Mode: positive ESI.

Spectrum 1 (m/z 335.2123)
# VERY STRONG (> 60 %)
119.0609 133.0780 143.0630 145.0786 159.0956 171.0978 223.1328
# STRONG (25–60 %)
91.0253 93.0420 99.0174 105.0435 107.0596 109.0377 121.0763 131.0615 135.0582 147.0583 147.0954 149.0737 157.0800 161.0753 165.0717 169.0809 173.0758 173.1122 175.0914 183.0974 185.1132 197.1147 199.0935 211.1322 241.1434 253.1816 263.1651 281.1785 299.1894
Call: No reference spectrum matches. No formula scored well. Neutral losses: 2 H2O to 299.1894. Small ions: 119.0609 C7H7N2+. Retention time: 2.2 min.

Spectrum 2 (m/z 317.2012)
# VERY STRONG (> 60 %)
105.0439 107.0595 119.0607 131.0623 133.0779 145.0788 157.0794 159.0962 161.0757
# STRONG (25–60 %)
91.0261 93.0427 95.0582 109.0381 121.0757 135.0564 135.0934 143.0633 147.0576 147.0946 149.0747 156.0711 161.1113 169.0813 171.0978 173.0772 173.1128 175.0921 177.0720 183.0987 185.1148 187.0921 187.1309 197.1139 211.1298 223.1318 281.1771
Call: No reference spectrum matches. No formula scored well. Small ions: 119.0607 C7H7N2+. Retention time: 2.2 min.

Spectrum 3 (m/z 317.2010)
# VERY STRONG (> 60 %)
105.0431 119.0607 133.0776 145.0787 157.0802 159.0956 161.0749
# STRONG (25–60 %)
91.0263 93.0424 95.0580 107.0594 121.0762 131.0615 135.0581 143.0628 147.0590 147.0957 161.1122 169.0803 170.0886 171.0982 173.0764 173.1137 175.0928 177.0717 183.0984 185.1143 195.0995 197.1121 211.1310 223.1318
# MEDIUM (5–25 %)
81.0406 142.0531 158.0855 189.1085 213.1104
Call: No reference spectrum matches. No formula scored well. Small ions: 119.0607 C7H7N2+. Retention time: 2.3 min.

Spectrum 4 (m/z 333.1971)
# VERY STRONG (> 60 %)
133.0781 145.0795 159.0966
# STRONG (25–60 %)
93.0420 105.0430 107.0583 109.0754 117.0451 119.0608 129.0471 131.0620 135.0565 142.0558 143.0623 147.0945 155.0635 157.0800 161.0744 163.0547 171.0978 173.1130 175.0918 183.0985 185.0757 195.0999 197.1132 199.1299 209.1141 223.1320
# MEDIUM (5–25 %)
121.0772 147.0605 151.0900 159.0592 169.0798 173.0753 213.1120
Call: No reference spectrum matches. No formula scored well. Small ions: 163.0547 C13H7+, 119.0608 C7H7N2+, 117.0451 C7H5N2+. Retention time: 2.3 min.

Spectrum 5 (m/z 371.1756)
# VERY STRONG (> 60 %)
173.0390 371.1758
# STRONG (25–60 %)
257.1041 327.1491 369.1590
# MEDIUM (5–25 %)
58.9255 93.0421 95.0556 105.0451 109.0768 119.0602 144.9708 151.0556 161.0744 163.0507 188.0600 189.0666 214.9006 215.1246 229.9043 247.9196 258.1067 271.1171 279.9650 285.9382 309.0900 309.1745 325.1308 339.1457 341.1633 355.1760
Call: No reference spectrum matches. Formula candidates: C16H27N4O4S+ (62% of fragment height). Neutral losses: CH2O to 341.1633. Small ions: 119.0602 C7H7N2+, 105.0451 C6H5N2+. Retention time: 2.4 min.

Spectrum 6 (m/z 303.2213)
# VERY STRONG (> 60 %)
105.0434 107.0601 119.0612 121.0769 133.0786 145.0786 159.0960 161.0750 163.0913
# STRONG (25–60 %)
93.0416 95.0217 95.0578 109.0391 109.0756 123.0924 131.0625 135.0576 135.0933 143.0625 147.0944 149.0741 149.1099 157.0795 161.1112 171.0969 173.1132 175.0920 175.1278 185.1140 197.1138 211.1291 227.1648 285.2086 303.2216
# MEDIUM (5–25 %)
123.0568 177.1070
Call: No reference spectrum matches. No formula scored well. Retention time: 2.5 min.

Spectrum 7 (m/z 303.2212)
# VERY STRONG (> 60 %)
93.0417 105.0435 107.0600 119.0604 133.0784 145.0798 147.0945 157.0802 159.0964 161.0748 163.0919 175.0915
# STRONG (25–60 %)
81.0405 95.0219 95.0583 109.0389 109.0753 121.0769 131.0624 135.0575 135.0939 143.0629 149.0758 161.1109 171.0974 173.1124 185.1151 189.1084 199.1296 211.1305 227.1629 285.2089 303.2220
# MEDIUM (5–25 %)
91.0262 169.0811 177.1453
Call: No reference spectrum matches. No formula scored well. Neutral losses: H2O to 285.2089. Retention time: 2.5 min.

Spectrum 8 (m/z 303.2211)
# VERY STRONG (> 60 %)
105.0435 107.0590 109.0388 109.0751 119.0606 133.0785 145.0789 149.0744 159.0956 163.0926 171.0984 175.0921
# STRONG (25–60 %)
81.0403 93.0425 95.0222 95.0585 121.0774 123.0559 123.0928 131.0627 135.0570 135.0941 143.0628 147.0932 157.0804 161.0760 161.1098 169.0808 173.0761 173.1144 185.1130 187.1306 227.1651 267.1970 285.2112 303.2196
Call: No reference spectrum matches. No formula scored well. Neutral losses: H2O to 285.2112. Retention time: 2.6 min.

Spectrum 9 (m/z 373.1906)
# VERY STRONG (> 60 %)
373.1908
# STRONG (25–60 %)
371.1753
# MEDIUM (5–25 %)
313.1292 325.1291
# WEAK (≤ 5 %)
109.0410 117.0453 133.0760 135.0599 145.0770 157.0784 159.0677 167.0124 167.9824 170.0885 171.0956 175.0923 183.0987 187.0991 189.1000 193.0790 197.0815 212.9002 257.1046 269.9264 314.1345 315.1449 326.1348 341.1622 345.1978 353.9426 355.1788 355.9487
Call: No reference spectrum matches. No formula scored well. Neutral losses: H2O to 355.1788. Retention time: 2.7 min.

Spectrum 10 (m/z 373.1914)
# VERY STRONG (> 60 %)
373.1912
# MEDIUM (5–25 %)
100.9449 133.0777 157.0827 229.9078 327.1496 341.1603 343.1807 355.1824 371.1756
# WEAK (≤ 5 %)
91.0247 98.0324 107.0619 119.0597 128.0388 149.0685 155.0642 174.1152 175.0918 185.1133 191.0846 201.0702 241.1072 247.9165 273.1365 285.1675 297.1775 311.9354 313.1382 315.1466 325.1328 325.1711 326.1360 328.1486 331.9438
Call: Best ion formula, uncertain: C24H25N2O2+. Retention time: 2.7 min.

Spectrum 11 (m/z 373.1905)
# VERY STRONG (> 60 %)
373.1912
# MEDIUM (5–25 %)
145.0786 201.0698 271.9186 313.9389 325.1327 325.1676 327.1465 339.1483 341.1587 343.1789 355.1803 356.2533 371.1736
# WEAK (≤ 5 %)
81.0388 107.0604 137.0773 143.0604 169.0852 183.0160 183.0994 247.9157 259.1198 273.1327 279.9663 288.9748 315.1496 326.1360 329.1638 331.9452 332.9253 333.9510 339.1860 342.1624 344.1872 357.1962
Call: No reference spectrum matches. No formula scored well. Neutral losses: H2O to 355.1803, CH2O to 343.1789. Small ions: 143.0604 C9H7N2+, 107.0604 C6H7N2+. Retention time: 2.8 min.

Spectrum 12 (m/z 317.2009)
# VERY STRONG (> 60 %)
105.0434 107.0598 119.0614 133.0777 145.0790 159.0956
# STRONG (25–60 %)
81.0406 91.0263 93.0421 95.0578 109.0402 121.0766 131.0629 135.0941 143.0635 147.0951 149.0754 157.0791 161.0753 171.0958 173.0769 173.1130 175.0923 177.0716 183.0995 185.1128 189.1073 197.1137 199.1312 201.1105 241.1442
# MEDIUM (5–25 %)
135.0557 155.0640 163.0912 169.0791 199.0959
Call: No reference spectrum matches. No formula scored well. Small ions: 107.0598 C6H7N2+. Retention time: 2.8 min.

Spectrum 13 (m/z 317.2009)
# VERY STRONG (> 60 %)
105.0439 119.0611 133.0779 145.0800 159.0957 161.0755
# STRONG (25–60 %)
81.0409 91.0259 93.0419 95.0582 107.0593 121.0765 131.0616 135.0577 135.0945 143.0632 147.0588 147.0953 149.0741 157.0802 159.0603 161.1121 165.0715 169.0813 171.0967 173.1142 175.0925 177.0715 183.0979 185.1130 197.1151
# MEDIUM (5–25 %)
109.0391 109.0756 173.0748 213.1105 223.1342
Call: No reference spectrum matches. No formula scored well. Small ions: 109.0756 C6H9N2+, 109.0391 C5H5N2O+. Retention time: 2.8 min.

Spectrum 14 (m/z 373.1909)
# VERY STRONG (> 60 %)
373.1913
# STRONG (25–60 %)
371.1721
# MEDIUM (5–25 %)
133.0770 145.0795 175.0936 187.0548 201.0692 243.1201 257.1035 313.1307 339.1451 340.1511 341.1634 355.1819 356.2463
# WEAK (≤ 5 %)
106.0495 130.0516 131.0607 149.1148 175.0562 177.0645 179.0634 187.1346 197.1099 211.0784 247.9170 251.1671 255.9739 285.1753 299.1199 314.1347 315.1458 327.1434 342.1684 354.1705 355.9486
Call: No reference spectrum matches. No formula scored well. Neutral losses: CH4O to 341.1634. Small ions: 131.0607 C8H7N2+, 106.0495 C3H8NO3+. Retention time: 2.8 min.

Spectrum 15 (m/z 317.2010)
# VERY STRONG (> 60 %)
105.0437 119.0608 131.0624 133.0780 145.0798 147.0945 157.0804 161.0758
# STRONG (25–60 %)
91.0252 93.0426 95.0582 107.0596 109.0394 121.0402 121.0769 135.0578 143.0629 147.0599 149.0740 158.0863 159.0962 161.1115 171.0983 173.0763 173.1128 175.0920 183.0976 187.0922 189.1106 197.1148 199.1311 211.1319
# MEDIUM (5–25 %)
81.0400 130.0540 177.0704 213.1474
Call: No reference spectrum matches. No formula scored well. Small ions: 119.0608 C7H7N2+, 109.0394 C5H5N2O+. Retention time: 2.9 min.

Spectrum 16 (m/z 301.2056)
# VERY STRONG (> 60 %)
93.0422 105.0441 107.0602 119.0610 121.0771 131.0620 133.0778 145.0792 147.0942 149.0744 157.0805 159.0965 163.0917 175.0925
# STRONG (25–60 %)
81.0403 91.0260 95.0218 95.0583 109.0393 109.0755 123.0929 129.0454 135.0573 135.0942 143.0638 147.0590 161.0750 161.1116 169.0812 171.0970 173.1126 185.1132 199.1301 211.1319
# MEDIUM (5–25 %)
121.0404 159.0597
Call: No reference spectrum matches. No formula scored well. Small ions: 109.0755 C6H9N2+. Retention time: 2.9 min.

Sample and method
Organism or sample type: Sarcophyton trocheliophorum
Acquired on: maXis
Sample metadata: setting: Short Drop-Off, outer slope; method: C18 reverse phase, ESI positive, maXis; extract: dichloromethane-methanol (1:1); latitude and longitude as deposited: 7.26 N, 134.52 E; material: soft coral crude extract
Data set: Sarcophyton coral samples from Palau
MassIVE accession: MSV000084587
